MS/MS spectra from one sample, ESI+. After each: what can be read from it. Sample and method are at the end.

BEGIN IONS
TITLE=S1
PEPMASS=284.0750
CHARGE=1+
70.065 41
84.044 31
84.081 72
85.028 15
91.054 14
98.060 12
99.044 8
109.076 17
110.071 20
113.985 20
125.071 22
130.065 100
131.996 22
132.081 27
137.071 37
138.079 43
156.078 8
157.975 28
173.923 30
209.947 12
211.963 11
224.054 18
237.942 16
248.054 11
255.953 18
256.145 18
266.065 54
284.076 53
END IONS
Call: Ion formula probably C10H15NNaO7+. Another ion of the same compound would help confirm this. Estimated probability 0.88. Retention time: 0.9 min.
Assigned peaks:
284.076 C10H15NNaO7+ (precursor)
266.065 C10H13NNaO6+ loss of H2O
224.054 C8H11NNaO5+ loss of C2H4O2
132.081 C9H10N+
130.065 C9H8N+
99.044 C5H7O2+
98.060 C5H8NO+
91.054 C7H7+
85.028 C4H5O2+
84.081 C5H10N+
84.044 C4H6NO+
70.065 C4H8N+

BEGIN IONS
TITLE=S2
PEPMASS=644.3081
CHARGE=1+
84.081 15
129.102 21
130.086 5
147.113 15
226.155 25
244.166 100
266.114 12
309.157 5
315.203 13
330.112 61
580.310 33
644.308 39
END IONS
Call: Ion formula probably C27H46N7O9S+. Estimated probability 0.68. Retention time: 0.9 min.
Assigned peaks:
644.308 C27H46N7O9S+ (precursor)
580.310 C26H42N7O8+ loss of CH4OS
315.203 C14H27N4O4+
309.157 C14H21N4O4+
266.114 C12H16N3O4+
244.166 C11H22N3O3+
226.155 C11H20N3O2+
147.113 C6H15N2O2+
130.086 C6H12NO2+
129.102 C6H13N2O+
84.081 C5H10N+

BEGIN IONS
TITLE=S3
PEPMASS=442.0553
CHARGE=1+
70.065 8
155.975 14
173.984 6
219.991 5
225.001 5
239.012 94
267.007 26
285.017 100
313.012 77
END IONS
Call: Neutral losses: C5H7NO3 to 313.012. Low-mass fragments fit 70.065 C4H8N+. Retention time: 0.9 min.

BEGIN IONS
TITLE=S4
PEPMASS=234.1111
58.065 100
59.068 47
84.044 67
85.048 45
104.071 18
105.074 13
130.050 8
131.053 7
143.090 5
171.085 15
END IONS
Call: Low-mass fragments fit 130.050 C5H8NO3+, 104.071 C4H10NO2+, 84.044 C4H6NO+, 58.065 C3H8N+. Retention time: 1.0 min.

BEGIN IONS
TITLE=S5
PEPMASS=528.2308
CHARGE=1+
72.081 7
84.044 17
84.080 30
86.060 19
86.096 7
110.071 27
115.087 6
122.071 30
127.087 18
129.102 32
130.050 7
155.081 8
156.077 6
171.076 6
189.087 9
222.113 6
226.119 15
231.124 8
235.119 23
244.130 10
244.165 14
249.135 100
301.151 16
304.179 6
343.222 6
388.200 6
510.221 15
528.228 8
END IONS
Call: Low-mass fragments fit 171.076 C7H11N2O3+, 156.077 C6H10N3O2+, 155.081 C7H11N2O2+, 130.050 C5H8NO3+, 127.087 C6H11N2O+, 122.071 C6H8N3+, 115.087 C5H11N2O+, 110.071 C5H8N3+, 86.096 C5H12N+, 86.060 C4H8NO+, 84.080 C5H10N+, 84.044 C4H6NO+, 72.081 C4H10N+. Formula candidates: C22H34N5O10+ (score 0.30, explains 100%). Retention time: 0.9 min.

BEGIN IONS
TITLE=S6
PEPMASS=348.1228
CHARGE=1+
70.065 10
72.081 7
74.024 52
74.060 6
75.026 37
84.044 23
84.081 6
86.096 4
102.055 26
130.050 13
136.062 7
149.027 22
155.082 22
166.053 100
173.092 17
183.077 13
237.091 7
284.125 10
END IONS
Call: Ion formula probably C13H22N3O6S+. Estimated probability 0.87. Retention time: 0.9 min.
Assigned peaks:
284.125 C12H18N3O5+ loss of CH4OS
237.091 C8H17N2O4S+
183.077 C8H11N2O3+
173.092 C7H13N2O3+
166.053 C5H12NO3S+
155.082 C7H11N2O2+
149.027 C5H9O3S+
130.050 C5H8NO3+
102.055 C4H8NO2+
86.096 C5H12N+
84.081 C5H10N+
84.044 C4H6NO+
75.026 C3H7S+
74.060 C3H8NO+
74.024 C2H4NO2+
72.081 C4H10N+
70.065 C4H8N+

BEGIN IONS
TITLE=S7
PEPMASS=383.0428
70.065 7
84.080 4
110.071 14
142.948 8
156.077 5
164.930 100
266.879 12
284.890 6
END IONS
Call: Low-mass fragments fit 110.071 C5H8N3+, 70.065 C4H8N+. Retention time: 0.8 min.

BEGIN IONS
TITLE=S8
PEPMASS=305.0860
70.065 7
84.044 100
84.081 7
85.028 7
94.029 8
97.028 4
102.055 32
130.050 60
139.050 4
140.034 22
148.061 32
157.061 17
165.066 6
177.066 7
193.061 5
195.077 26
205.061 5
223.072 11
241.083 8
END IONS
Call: Low-mass fragments fit 157.061 C6H9N2O3+, 148.061 C5H10NO4+, 140.034 C6H6NO3+, 130.050 C5H8NO3+, 102.055 C4H8NO2+, 94.029 C5H4NO+, 85.028 C4H5O2+, 84.081 C5H10N+, 84.044 C4H6NO+, 70.065 C4H8N+. Retention time: 0.9 min.

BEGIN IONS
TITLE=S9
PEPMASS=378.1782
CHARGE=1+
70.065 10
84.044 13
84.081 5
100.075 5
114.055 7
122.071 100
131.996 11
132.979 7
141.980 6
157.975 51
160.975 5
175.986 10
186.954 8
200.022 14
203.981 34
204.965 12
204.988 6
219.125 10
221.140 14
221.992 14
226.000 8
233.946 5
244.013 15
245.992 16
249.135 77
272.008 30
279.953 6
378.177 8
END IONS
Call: Neutral losses: C5H7NO3 to 249.135. Low-mass fragments fit 122.071 C6H8N3+, 114.055 C5H8NO2+, 100.075 C5H10NO+, 84.081 C5H10N+, 84.044 C4H6NO+, 70.065 C4H8N+. Retention time: 0.9 min.

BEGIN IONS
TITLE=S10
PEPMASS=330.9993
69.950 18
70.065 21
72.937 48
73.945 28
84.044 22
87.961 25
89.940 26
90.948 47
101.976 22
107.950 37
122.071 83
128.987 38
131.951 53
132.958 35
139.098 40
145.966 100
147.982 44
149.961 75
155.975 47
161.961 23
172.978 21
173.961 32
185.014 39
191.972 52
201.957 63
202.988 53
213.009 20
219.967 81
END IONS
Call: Likely inorganic or metal-containing ion. Estimated probability 0.80. Retention time: 0.9 min.

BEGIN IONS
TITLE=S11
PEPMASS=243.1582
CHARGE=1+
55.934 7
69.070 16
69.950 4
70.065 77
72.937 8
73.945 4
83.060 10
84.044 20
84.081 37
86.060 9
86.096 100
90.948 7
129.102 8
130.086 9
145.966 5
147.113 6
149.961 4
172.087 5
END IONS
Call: Low-mass fragments fit 86.096 C5H12N+, 84.081 C5H10N+, 83.060 C4H7N2+, 70.065 C4H8N+, 69.070 C5H9+. Retention time: 0.9 min.

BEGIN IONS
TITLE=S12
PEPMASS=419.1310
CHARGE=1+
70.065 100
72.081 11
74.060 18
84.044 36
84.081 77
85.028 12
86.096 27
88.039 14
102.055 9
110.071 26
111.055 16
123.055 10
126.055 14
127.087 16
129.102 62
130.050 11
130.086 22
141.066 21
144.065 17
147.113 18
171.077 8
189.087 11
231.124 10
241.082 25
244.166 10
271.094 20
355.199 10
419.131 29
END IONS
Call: Formula candidates: C16H23N2O11+ (score 0.80, explains 95%). Top candidate: [M+H]+ of C16H22N2O11. Assuming C16H23N2O11+: main product ions: 271.094 C11H15N2O6+, 241.082 C10H13N2O5+, 189.087 C7H13N2O4+, 171.077 C7H11N2O3+, 147.113 C6H15N2O2+, 144.065 C6H10NO3+, 141.066 C6H9N2O2+, 130.086 C6H12NO2+, 130.050 C5H8NO3+, 129.102 C6H13N2O+, 127.087 C6H11N2O+, 126.055 C6H8NO2+, 123.055 C6H7N2O+, 111.055 C5H7N2O+, 102.055 C4H8NO2+, 88.039 C3H6NO2+, 86.096 C5H12N+, 85.028 C4H5O2+, 84.081 C5H10N+, 84.044 C4H6NO+, 74.060 C3H8NO+, 72.081 C4H10N+, 70.065 C4H8N+. Retention time: 0.9 min.

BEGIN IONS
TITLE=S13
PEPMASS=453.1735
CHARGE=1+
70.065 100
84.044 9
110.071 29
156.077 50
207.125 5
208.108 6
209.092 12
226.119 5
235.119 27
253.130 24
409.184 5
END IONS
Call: Low-mass fragments fit 156.077 C6H10N3O2+, 110.071 C5H8N3+, 84.044 C4H6NO+, 70.065 C4H8N+. Formula candidates: C18H25N6O8+ (score 0.41, explains 100%). Retention time: 0.9 min.

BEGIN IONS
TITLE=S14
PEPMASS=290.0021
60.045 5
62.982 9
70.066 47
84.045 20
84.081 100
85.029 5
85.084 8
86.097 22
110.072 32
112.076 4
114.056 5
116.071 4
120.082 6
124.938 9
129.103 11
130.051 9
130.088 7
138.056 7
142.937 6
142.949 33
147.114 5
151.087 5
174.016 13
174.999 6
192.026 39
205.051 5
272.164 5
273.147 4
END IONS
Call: Low-mass fragments fit 86.097 C5H12N+, 84.081 C5H10N+, 84.045 C4H6NO+, 70.066 C4H8N+. Retention time: 0.8 min.

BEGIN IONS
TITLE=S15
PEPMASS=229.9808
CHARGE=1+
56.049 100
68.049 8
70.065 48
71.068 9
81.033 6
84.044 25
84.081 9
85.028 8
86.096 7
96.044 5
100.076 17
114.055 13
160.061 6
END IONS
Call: Ion formula probably C6H10Cl2NO2S+. Estimated probability 0.57. Retention time: 0.8 min.
Assigned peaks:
114.055 C5H8NO2+
100.076 C5H10NO+
96.044 C5H6NO+
85.028 C4H5O2+
84.081 C5H10N+
84.044 C4H6NO+
81.033 C5H5O+
70.065 C4H8N+
68.049 C4H6N+
56.049 C3H6N+
Ranked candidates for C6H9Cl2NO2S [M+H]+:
2-amino-4-[(Z)-1,2-dichloroethenyl]sulfanylbutanoic acid, NC(CCSC(Cl)=CCl)C(=O)O 0.45
not listed 0.55

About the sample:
Source: Escherichia coli
Instrument: Orbitrap ID-X
Study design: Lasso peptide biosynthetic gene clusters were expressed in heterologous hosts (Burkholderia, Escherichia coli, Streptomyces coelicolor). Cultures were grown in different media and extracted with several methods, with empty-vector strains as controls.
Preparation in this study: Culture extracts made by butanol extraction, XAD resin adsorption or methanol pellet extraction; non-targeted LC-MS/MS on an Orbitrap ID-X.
Sample metadata: method: Orbitrap ID-X LC-MS/MS; extract: XAD resin; medium: M20
Study: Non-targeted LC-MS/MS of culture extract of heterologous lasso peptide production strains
